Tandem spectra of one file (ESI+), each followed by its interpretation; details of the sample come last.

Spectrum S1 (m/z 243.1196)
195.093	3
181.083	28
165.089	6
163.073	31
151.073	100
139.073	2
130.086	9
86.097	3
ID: Best ion formula, uncertain: C8H15N6O3+. RT = 219 s.
Fragment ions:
- 181.083 C6H9N6O+ loss of C2H6O2
- 165.089 C6H9N6+ loss of C2H6O3
- 163.073 C6H7N6+ loss of C2H8O3

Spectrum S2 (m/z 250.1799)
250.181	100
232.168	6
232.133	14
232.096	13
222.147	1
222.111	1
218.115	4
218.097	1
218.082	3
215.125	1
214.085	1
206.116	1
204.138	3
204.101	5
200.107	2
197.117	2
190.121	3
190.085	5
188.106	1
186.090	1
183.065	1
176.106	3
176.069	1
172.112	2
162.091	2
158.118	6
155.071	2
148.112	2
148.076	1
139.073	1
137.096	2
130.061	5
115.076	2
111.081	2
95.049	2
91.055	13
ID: Likely formula C15H23NO2 ([M+H]+, ion C15H24NO2+). RT = 219 s

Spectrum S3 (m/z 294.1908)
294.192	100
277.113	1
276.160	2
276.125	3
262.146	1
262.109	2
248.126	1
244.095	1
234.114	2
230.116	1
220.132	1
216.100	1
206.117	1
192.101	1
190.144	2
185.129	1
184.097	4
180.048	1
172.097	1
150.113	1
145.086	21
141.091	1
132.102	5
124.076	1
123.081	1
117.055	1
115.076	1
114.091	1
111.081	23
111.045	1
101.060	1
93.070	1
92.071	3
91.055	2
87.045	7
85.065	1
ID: Best ion formula, uncertain: C13H28NO6+. RT = 220 s.
Fragment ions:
- 294.192 C13H28NO6+ (precursor)
- 190.144 C9H20NO3+
- 150.113 C6H16NO3+
- 145.086 C7H13O3+
- 141.091 C8H13O2+
- 132.102 C6H14NO2+
- 124.076 C7H10NO+
- 114.091 C6H12NO+
- 111.081 C7H11O+
- 111.045 C6H7O2+
- 92.071 C3H10NO2+
- 91.055 C7H7+
- 87.045 C4H7O2+
- 85.065 C5H9O+

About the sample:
Source given for the study: environmental samples
Acquired on: Q Exactive
Preparation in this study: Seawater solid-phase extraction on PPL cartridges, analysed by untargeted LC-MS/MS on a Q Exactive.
Extract: PPL solid-phase extraction
Material: coastal sea water DOM
Data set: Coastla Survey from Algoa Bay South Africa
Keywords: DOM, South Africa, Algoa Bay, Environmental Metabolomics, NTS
